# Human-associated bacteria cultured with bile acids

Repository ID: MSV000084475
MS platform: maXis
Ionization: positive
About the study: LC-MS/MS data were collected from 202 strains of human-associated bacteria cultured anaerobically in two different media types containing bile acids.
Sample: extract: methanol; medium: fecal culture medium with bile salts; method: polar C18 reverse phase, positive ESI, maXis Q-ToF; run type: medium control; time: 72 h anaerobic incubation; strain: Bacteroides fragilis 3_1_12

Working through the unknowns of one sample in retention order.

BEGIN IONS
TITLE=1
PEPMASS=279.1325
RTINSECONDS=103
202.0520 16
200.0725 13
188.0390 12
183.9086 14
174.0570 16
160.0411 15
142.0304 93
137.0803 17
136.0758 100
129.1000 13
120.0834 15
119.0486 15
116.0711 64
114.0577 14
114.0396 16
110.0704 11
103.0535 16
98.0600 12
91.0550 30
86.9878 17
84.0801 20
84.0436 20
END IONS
Ion formula C14H19N2O4+; adduct and structure open. A better scan would help confirm this.

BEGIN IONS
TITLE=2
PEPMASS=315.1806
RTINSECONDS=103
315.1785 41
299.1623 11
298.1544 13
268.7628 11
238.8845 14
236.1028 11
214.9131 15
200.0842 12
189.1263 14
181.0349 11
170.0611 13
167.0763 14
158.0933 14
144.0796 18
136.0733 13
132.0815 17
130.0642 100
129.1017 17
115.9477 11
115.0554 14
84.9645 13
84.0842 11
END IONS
Tentative composition C17H23N4O2+. A better scan would help confirm this.

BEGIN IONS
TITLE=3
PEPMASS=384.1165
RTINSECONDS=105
331.0529 12
307.1737 9
286.1428 13
253.0729 16 C13H9N4O2+ loss of CH9NO6
252.0742 100
235.0648 10
234.0691 11
206.0717 17 C13H8N3+ loss of CH10N2O8
192.0537 13 C9H8N2O3+•
188.0533 18 C5H8N4O4+•
181.0936 10 C4H13N4O4+
175.1177 11
172.0756 10 C11H10NO+
172.0520 11 C11H8O2+•
162.0770 29
157.1152 10
146.0924 17 C5H12N3O2+
142.1086 11 C5H12N5+
136.0635 25 C7H8N2O+•
126.0377 17
85.0855 9
82.0672 16
END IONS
Likely S-N6-succinyladenosine, O=C(O)CC(Nc1ncnc2c1ncn2C1OC(CO)C(O)C1O)C(=O)O or a close isomer (C14H17N5O8, [M+H]+).
Ranked candidates for C14H17N5O8 [M+H]+: S-N6-succinyladenosine, O=C(O)CC(Nc1ncnc2c1ncn2C1OC(CO)C(O)C1O)C(=O)O: 0.45; none of these: 0.55

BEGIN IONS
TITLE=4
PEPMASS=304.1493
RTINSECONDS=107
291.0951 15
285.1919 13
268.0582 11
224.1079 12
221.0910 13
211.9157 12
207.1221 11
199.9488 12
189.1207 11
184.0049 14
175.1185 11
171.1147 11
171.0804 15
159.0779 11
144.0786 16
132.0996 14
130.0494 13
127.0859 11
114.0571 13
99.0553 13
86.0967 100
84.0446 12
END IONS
Tentative composition C12H22N3O6+. A better scan would help confirm this.

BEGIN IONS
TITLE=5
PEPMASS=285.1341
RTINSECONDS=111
285.1364 25 precursor
283.2080 10
268.8284 9
263.9088 9
257.1395 16 C14H17N4O+ loss of CO
249.0824 9
238.0824 9
220.1182 11
212.1194 22
204.0802 10
197.1047 9
182.9106 9
166.0628 13
149.0118 9
138.0258 9
136.9911 9
129.0995 21
120.0795 16
110.0724 100
93.0484 9
84.9592 16
84.0816 9 C5H10N+
END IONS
Tentative composition C15H17N4O2+. A better scan would help confirm this.
Ranked candidates for C15H16N4O2 [M+H]+: CYCLO(-HIS-PHE), O=C1NC(Cc2cnc[nH]2)C(=O)NC1Cc1ccccc1: 0.25; none of these: 0.75

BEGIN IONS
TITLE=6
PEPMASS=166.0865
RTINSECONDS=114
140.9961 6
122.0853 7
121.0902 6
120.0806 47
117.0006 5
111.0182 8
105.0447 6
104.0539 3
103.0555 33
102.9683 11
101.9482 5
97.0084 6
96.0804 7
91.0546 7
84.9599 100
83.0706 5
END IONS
Ion formula C9H12NO2+; adduct and structure open. A better scan would help confirm this. Some main peaks are unassigned, so the spectrum may be mixed.

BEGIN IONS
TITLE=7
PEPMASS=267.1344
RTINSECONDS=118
242.0817 13
212.1428 8
211.1444 100 C11H19N2O2+ loss of C2O2
207.0530 10 C10H9NO4+•
195.9400 9
192.1006 9
187.1192 9
185.0085 9
183.1508 24
169.1045 10
166.1221 13 C10H16NO+ loss of C3H3NO3
166.0843 22
164.9877 11
134.0562 8
128.0703 16 C6H10NO2+ loss of C7H9NO2
120.0790 85
117.0343 9 C8H5O+ loss of C5H14N2O3
113.1090 15
86.0980 11
85.0416 9
84.0802 22 C5H10N+ loss of C8H9NO4
84.0455 16
END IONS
Ion C13H19N2O4+, likely [M+H]+ of C13H18N2O4; structure open. Class: Carboxylic acids and derivatives. A better scan would help confirm this.

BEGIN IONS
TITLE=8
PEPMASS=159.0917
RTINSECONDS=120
143.9812 20
143.0799 12
138.9476 8
133.9712 9
133.0831 11
133.0502 8
132.0810 48 C9H10N+ loss of HCN
131.0685 11
130.0648 100 C9H8N+ loss of CH3N
125.0017 11
118.0630 23
117.0574 82 C8H7N+•
116.0512 16
115.0542 48 C9H7+ loss of CH4N2
114.9784 8
106.9917 17
105.0683 11
100.9439 8
97.0063 14
91.0525 19
89.9392 9
78.9955 9
END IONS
Ion C10H11N2+, likely [M+H]+ of C10H10N2; structure open. A better scan would help confirm this.
Ranked candidates for C10H10N2 [M+H]+: 1,5-Naphthalenediamine, Nc1cccc2c(N)cccc12: 0.25; Nicotyrine, Cn1cccc1-c1cccnc1: 0.10; 4-(5-methyl-2-pyridinyl)but-3-enenitrile, Cc1ccc(C=CCC#N)nc1: 0.04; none of these: 0.61

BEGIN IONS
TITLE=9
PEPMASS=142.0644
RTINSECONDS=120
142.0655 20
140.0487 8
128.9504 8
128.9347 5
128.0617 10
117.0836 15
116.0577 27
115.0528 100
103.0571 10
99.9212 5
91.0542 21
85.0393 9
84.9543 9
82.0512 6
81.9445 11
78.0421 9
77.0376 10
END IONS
Ion formula C10H8N+; adduct and structure open. A better scan would help confirm this.

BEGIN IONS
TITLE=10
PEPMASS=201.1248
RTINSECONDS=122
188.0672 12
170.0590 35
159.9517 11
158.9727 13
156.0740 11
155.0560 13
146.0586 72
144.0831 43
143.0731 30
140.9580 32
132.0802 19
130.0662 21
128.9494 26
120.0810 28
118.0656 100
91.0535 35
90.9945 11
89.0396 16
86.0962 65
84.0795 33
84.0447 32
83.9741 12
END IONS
Tentative composition C9H17N2O3+. A better scan would help confirm this.

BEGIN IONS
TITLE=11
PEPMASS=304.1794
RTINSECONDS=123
304.1752 27 precursor
287.1494 13 C15H19N4O2+ loss of NH3
262.1538 8 C14H20N3O2+ loss of CH2N2
247.1364 8
246.1314 28
245.1284 100 C14H17N2O2+ loss of CH5N3
218.1417 7
217.1347 40 C13H17N2O+ loss of C2H5N3O
215.9774 11
200.1062 17 C13H14NO+ loss of C2H8N4O
184.0045 20
175.0886 9
172.1097 10
165.9954 7
143.1180 9 C7H15N2O+ loss of C8H7N3O
120.0790 16
110.0719 23 C5H8N3+ loss of C10H14N2O2
102.0513 7
100.1111 8 C6H14N+
98.0599 16 C5H8NO+
91.0541 20 C7H7+
86.0600 8 C4H8NO+
END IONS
Likely N=C(N)NCCCC1NC(=O)C(Cc2ccccc2)NC1=O or a close isomer (C15H21N5O2, [M+H]+). Class: Carboxylic acids and derivatives.
Ranked candidates for C15H21N5O2 [M+H]+: N=C(N)NCCCC1NC(=O)C(Cc2ccccc2)NC1=O: 0.74; none of these: 0.26

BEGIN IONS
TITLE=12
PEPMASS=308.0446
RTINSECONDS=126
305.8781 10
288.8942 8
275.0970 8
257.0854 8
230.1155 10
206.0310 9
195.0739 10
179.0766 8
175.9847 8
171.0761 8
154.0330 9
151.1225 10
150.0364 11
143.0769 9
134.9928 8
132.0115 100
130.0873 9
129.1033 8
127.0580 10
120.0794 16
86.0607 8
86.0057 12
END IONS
Precursor loses C6H8O6 to 132.0115. Small ions: 86.0607 C4H8NO+. Formula: undetermined. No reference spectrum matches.

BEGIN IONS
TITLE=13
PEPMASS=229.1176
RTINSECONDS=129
183.1117 28 C9H15N2O2+ loss of CH2O2
181.0960 9
160.9213 7
153.0697 9
146.9074 8
145.9296 16
141.9555 12
141.1034 34
135.9438 7
130.0648 7 C9H8N+ loss of CH9NO4
127.8883 8
117.0768 13
116.0713 28 C5H10NO2+ loss of C5H7NO2
114.0891 7
112.0861 13
110.0714 8
107.9507 7
93.0453 8 C5H5N2+ loss of C5H12O4
86.0963 86 C5H12N+ loss of C5H5NO4
86.0057 9
85.0444 16
84.0445 100 C4H6NO+ loss of C6H11NO3
END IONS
Tentative composition C10H17N2O4+.

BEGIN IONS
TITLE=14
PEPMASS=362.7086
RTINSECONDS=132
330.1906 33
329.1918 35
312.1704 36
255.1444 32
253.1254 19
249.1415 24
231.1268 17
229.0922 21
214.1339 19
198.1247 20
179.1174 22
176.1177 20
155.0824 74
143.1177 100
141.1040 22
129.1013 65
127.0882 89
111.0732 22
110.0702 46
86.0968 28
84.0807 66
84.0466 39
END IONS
Small ions: 86.0968 C5H12N+, 84.0807 C5H10N+. Formula: undetermined. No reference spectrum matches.

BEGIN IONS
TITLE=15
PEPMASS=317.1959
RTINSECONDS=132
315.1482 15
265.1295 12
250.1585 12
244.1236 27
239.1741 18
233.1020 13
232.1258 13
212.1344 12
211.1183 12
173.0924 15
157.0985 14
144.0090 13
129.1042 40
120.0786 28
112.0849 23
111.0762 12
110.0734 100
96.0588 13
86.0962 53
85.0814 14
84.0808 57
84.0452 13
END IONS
Small ions: 86.0962 C5H12N+, 84.0808 C5H10N+, 84.0452 C4H6NO+. Formula: undetermined. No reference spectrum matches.

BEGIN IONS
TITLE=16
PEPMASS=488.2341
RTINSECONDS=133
486.2709 30
408.1934 19
370.2708 21
319.1311 53
318.1312 100
212.1119 19 C7H18NO6+
205.0777 22
187.1064 20
178.1315 19
171.0771 97 C7H11N2O3+
148.0598 41 C5H10NO4+
147.1123 21 C6H15N2O2+
143.1175 84 C7H15N2O+
143.0829 98
129.0993 38
113.0745 19
110.0715 42 C5H8N3+
102.0551 29 C4H8NO2+
87.0667 19
86.0965 74 C5H12N+
86.0595 98 C4H8NO+
84.0824 40
END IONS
Tentative composition C20H34N5O9+.
Ranked candidates for C20H33N5O9 [M+H]+: CC(C)CC(NC(=O)CN)C(=O)N1CC(O)CC1C(=O)NCC(=O)NC(CCC(=O)O)C(=O)O: 0.32; CC(C)CC(NC(=O)C(N)CC(=O)O)C(=O)N1CC(O)CC1C(=O)NCC(=O)NC(C)C(=O)O (in silico): 0.03; none of these: 0.65

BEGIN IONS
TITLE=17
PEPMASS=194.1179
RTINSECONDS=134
176.1166 4
176.0825 5
174.0280 5
150.0895 7
150.0351 3
136.9286 4
136.0464 8
135.8713 4
135.0447 96 C8H7O2+ loss of C3H9N
133.0721 4
130.0682 3
127.9988 4
121.9951 9
120.0671 3
118.9202 3
114.9683 4
108.0477 3
107.0490 100 C7H7O+ loss of C4H9NO
104.0075 3
98.0623 26
81.0446 4
79.0528 8
END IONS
Ion formula C11H16NO2+; adduct and structure open. A better scan would help confirm this.

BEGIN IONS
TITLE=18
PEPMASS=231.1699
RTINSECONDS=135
229.1557 17
184.1288 11
184.0232 9
178.1192 9
162.0031 11
157.1040 12
154.0195 11
151.1041 11
139.1239 10 C8H15N2+ loss of C3H8O3
132.0860 10
130.0923 10
127.0342 11
120.0829 20
116.0713 88 C5H10NO2+ loss of C6H13NO
114.0649 11
114.0380 9
110.0693 48
109.0749 9
86.0963 100 C5H12N+ loss of C6H11NO3
84.0804 11 C5H10N+ loss of C6H13NO3
84.0434 51 C4H6NO+ loss of C7H17NO2
83.0620 16
END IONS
Tentative composition C11H23N2O3+. Class: Carboxylic acids and derivatives.

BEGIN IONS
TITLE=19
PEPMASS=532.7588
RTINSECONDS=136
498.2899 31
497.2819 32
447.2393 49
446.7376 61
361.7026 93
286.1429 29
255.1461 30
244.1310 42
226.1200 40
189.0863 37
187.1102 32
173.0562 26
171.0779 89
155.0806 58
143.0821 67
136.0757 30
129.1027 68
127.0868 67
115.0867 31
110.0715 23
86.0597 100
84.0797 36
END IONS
Small ions: 129.1027 C6H13N2O+, 127.0868 C6H11N2O+, 115.0867 C5H11N2O+, 86.0597 C4H8NO+. Formula: undetermined. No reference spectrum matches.

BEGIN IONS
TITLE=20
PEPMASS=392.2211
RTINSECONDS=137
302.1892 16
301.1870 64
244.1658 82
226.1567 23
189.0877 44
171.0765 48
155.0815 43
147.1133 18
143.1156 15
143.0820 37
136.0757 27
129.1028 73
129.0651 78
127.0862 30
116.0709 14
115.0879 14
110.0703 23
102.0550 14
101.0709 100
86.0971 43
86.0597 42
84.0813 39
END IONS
Small ions: 129.1028 C6H13N2O+, 129.0651 C5H9N2O2+, 116.0709 C5H10NO2+, 102.0550 C4H8NO2+, 101.0709 C4H9N2O+, 86.0971 C5H12N+, 86.0597 C4H8NO+, 84.0813 C5H10N+. Formula candidates: C17H34N3O5S+ (score 0.15, explains 93%). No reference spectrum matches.

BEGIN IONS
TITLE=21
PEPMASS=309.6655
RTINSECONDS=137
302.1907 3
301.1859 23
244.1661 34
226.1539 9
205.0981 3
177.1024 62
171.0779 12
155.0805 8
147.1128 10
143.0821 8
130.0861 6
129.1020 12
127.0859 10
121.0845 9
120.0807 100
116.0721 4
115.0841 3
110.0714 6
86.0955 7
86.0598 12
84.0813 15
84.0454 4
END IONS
Small ions: 86.0955 C5H12N+, 86.0598 C4H8NO+, 84.0813 C5H10N+. Formula: undetermined. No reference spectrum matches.

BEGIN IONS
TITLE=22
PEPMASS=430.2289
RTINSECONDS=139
425.2150 13
414.2261 9
260.1246 92 C10H18N3O5+ loss of C8H14N2O2
255.1452 13
217.1160 12
215.1395 9 C10H19N2O3+
197.1029 8
172.0821 9
171.0762 72 C7H11N2O3+
155.0828 18
143.1168 18
143.0815 39 C6H11N2O2+
140.0799 10
130.0857 9 C6H12NO2+
129.1022 23 C6H13N2O+
127.0866 31 C6H11N2O+
116.0718 10
110.0723 11
86.0962 41 C5H12N+
86.0602 100 C4H8NO+
84.0814 19 C5H10N+
84.0435 11 C4H6NO+
END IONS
Tentative composition C18H32N5O7+.
